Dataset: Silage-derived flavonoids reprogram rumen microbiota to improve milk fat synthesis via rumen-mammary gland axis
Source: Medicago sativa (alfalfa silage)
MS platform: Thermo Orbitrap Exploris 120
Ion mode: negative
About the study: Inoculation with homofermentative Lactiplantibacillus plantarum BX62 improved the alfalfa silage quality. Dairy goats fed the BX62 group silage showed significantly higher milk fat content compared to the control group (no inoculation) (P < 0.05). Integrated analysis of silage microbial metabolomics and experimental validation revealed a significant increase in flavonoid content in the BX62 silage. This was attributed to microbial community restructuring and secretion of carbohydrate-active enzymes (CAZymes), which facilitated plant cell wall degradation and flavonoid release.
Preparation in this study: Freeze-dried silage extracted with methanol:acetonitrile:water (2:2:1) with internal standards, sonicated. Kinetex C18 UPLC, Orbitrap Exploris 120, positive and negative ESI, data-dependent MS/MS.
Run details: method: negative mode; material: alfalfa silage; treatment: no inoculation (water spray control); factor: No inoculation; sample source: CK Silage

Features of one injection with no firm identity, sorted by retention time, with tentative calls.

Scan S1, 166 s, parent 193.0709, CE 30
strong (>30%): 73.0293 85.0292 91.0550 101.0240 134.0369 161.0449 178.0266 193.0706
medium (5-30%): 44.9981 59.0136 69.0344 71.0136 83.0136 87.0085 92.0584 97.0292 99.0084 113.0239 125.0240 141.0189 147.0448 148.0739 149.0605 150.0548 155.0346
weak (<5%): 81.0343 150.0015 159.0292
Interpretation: Likely Quebrachitol, COC1C(O)C(O)C(O)C(O)C1O or a close isomer (C7H14O6, [M-H]-). (p = 0.76).
Peaks:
- 44.9981 = CHO2- loss of C6H12O4
- 59.0136 = C2H3O2- loss of C5H10O4
- 69.0344 = C4H5O- loss of C3H8O5
- 71.0136 = C3H3O2- loss of C4H10O4
- 73.0293 = C3H5O2- loss of C4H8O4
- 81.0343 = C5H5O- loss of C2H8O5
- 83.0136 = C4H3O2- loss of C3H10O4
- 85.0292 = C4H5O2- loss of C3H8O4
- 87.0085 = C3H3O3- loss of C4H10O3
- 97.0292 = C5H5O2- loss of C2H8O4
- 99.0084 = C4H3O3- loss of C3H10O3
- 101.0240 = C4H5O3- loss of C3H8O3
- 113.0239 = C5H5O3- loss of C2H8O3
- 125.0240 = C6H5O3- loss of CH8O3
- 141.0189 = C6H5O4- loss of CH8O2
- 159.0292 = C6H7O5- loss of CH6O
- 161.0449 = C6H9O5- loss of CH4O
- 193.0706 = precursor
Ranked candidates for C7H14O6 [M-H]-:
- Quebrachitol, COC1C(O)C(O)C(O)C(O)C1O: 0.76
- none of these: 0.24

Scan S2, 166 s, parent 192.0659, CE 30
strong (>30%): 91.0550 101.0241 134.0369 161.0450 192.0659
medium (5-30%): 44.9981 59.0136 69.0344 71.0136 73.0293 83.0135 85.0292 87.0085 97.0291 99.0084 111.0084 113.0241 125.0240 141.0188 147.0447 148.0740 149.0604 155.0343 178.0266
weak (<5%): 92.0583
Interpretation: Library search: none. No formula scored well. Mass differences fit CH3NO to 147.0447. Small ions: 125.0240 C6H5O3-, 113.0241 C5H5O3-, 111.0084 C5H3O3-, 99.0084 C4H3O3-, 97.0291 C5H5O2-, 91.0550 C7H7-, 87.0085 C3H3O3-, 85.0292 C4H5O2-, 83.0135 C4H3O2-, 73.0293 C3H5O2-, 71.0136 C3H3O2-, 69.0344 C4H5O-, 59.0136 C2H3O2-.

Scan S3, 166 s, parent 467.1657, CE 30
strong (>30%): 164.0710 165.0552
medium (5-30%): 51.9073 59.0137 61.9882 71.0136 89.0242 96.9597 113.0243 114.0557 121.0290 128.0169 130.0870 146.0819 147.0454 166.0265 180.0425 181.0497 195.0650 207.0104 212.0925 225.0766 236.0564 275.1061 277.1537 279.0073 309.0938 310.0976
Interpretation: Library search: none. Formula candidates: C22H31N2O5S2- (score 0.11, explains 87%). Small ions: 146.0819 C6H12NO3-, 130.0870 C6H12NO2-, 114.0557 C5H8NO2-, 113.0243 C5H5O3-, 89.0242 C3H5O3-, 71.0136 C3H3O2-, 59.0137 C2H3O2-.

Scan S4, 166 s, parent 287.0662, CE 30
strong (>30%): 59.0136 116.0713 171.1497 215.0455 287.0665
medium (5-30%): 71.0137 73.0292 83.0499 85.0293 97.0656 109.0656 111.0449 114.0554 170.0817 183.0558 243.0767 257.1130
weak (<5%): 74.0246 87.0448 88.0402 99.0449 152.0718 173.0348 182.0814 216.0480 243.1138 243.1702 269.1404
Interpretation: Tentative composition C14H11N2O5-. A better scan would help confirm this. (p = 0.76) The spectrum may be mixed.
Peaks:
- 59.0136 = C2H3O2-
- 71.0137 = C3H3O2-
- 73.0292 = C3H5O2-
- 74.0246 = C2H4NO2-
- 85.0293 = C4H5O2-
- 111.0449 = C6H7O2- loss of C8H4N2O3
- 173.0348 = C9H5N2O2- loss of C5H6O3
- 183.0558 = C11H7N2O- loss of C3H4O4
- 215.0455 = C11H7N2O3- loss of C3H4O2
- 243.0767 = C13H11N2O3- loss of CO2
- 287.0665 = precursor

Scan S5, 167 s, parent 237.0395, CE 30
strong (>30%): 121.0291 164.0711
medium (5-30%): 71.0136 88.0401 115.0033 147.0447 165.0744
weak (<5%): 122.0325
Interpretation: Tentatively 2-(benzoyloxy)butanedioic acid, O=C(O)CC(OC(=O)c1ccccc1)C(=O)O (C11H10O6, [M-H]-). Class: Benzene and substituted derivatives. (p = 0.65).
Peaks:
- 71.0136 = C3H3O2- loss of C8H6O4
- 115.0033 = C4H3O4- loss of C7H6O2
- 121.0291 = C7H5O2- loss of C4H4O4
- 147.0447 = C9H7O2- loss of C2H2O4
Ranked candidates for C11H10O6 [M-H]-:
- 2-(benzoyloxy)butanedioic acid, O=C(O)CC(OC(=O)c1ccccc1)C(=O)O: 0.65
- none of these: 0.35

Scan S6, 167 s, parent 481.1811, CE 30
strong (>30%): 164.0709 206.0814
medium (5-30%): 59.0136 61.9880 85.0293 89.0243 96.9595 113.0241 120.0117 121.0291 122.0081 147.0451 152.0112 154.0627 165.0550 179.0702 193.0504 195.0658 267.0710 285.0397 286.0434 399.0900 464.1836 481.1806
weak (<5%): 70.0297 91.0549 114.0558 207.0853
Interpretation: Tentative composition C21H34ClO10-. Another ion of the same compound would help confirm this.

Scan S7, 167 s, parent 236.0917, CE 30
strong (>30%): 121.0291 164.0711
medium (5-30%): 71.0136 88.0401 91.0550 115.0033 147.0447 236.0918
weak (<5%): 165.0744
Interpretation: Tentatively N-lactoyl-phenylalanine, CC(O)C(=O)NC(Cc1ccccc1)C(=O)O or a related isomer (C12H15NO4, [M-H]-). Class: Carboxylic acids and derivatives. (p = 0.60) The spectrum may be mixed.
Peaks:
- 71.0136 = C3H3O2- loss of C9H11NO2
- 88.0401 = C3H6NO2- loss of C9H8O2
- 91.0550 = C7H7- loss of C5H7NO4
- 115.0033 = C4H3O4- loss of C8H11N
- 121.0291 = C7H5O2- loss of C5H9NO2
- 147.0447 = C9H7O2- loss of C3H7NO2
- 164.0711 = C9H10NO2- loss of C3H4O2
- 236.0918 = precursor
Ranked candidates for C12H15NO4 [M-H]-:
- N-lactoyl-phenylalanine, CC(O)C(=O)NC(Cc1ccccc1)C(=O)O: 0.09
- 1-carboxyethylphenylalanine, CC(NC(Cc1ccccc1)C(=O)O)C(=O)O: 0.06
- none of these: 0.85

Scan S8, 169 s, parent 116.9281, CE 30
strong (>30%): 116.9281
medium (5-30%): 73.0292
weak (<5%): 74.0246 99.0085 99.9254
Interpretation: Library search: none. No formula scored well.

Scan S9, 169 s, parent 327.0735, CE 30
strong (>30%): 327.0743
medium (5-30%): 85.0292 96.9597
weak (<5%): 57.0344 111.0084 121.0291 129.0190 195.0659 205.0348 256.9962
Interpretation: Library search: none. Formula candidates: C11H19O9S- (score 0.56, explains 96%). Top candidate: [M-H]- of C11H20O9S. Assuming C11H19O9S-: peaks explained: 256.9962 C6H9O9S-, 205.0348 C7H9O7-, 195.0659 C10H11O4-, 129.0190 C5H5O4-, 121.0291 C7H5O2-, 111.0084 C5H3O3-, 96.9597 HO4S-, 85.0292 C4H5O2-, 57.0344 C3H5O-.

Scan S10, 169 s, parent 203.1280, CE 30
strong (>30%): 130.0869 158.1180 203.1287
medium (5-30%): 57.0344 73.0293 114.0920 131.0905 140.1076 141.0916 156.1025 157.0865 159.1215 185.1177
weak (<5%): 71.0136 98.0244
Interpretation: Tentative composition C10H19O4-. The spectrum may be mixed.

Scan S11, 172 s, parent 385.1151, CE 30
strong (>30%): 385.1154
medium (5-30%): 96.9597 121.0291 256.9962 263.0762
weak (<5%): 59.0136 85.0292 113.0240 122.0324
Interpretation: Tentative composition C14H25O10S-. A better scan would help confirm this. (p = 0.88).
Peaks:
- 59.0136 = C2H3O2-
- 85.0292 = C4H5O2-
- 96.9597 = HO4S-
- 113.0240 = C5H5O3-
- 121.0291 = C7H5O2-
- 256.9962 = C6H9O9S- loss of C8H16O
- 263.0762 = C10H15O8- loss of C4H10O2S
- 385.1154 = precursor

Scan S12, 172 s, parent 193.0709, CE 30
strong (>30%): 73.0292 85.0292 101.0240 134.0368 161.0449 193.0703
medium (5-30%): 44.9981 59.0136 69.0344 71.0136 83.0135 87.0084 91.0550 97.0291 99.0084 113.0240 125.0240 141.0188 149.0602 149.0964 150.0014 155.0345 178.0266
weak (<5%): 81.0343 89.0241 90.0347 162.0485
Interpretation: Likely Quebrachitol, COC1C(O)C(O)C(O)C(O)C1O or a close isomer (C7H14O6, [M-H]-). Class: Organooxygen compounds. (p = 0.77).
Peaks:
- 44.9981 = CHO2- loss of C6H12O4
- 59.0136 = C2H3O2- loss of C5H10O4
- 69.0344 = C4H5O- loss of C3H8O5
- 71.0136 = C3H3O2- loss of C4H10O4
- 73.0292 = C3H5O2- loss of C4H8O4
- 81.0343 = C5H5O- loss of C2H8O5
- 83.0135 = C4H3O2- loss of C3H10O4
- 85.0292 = C4H5O2- loss of C3H8O4
- 87.0084 = C3H3O3- loss of C4H10O3
- 89.0241 = C3H5O3- loss of C4H8O3
- 97.0291 = C5H5O2- loss of C2H8O4
- 99.0084 = C4H3O3- loss of C3H10O3
- 101.0240 = C4H5O3- loss of C3H8O3
- 113.0240 = C5H5O3- loss of C2H8O3
- 125.0240 = C6H5O3- loss of CH8O3
- 141.0188 = C6H5O4- loss of CH8O2
- 161.0449 = C6H9O5- loss of CH4O
- 193.0703 = precursor
Ranked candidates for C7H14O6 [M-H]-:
- Quebrachitol, COC1C(O)C(O)C(O)C(O)C1O: 0.77
- none of these: 0.23

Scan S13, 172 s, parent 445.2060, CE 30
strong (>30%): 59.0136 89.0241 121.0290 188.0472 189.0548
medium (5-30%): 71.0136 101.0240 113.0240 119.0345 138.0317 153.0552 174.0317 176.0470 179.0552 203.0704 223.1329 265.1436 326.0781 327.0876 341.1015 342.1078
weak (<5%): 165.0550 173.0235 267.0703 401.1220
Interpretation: Tentative composition C21H33O10-. (p = 0.76).
Peaks:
- 59.0136 = C2H3O2-
- 71.0136 = C3H3O2-
- 89.0241 = C3H5O3-
- 101.0240 = C4H5O3-
- 113.0240 = C5H5O3-
- 119.0345 = C4H7O4-
- 121.0290 = C7H5O2-
- 153.0552 = C8H9O3-
- 165.0550 = C9H9O3-
- 179.0552 = C6H11O6-
- 188.0472 = C11H8O3-•
- 189.0548 = C11H9O3-
- 203.0704 = C12H11O3-
- 223.1329 = C13H19O3-
- 265.1436 = C15H21O4- loss of C6H12O6
- 267.0703 = C9H15O9- loss of C12H18O

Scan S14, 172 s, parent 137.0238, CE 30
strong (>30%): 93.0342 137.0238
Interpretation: Tentatively Salicylic acid, O=C(O)c1ccccc1O (C7H6O3, [M-H]-). (p = 0.52).
Peaks:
- 93.0342 = C6H5O- loss of CO2
- 137.0238 = precursor
Ranked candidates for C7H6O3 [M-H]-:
- Salicylic acid, O=C(O)c1ccccc1O: 0.52
- 4-Hydroxybenzoic acid, O=C(O)c1ccc(O)cc1: 0.18
- O=C(O)C1=CC(=CO)C=C1: 0.05
- none of these: 0.25

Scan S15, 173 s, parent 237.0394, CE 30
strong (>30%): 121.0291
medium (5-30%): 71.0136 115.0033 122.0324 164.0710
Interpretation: Tentatively 2-(benzoyloxy)butanedioic acid, O=C(O)CC(OC(=O)c1ccccc1)C(=O)O (C11H10O6, [M-H]-). Class: Benzene and substituted derivatives. (p = 0.68).
Peaks:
- 71.0136 = C3H3O2- loss of C8H6O4
- 115.0033 = C4H3O4- loss of C7H6O2
- 121.0291 = C7H5O2- loss of C4H4O4
Ranked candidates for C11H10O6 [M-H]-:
- 2-(benzoyloxy)butanedioic acid, O=C(O)CC(OC(=O)c1ccccc1)C(=O)O: 0.68
- none of these: 0.32
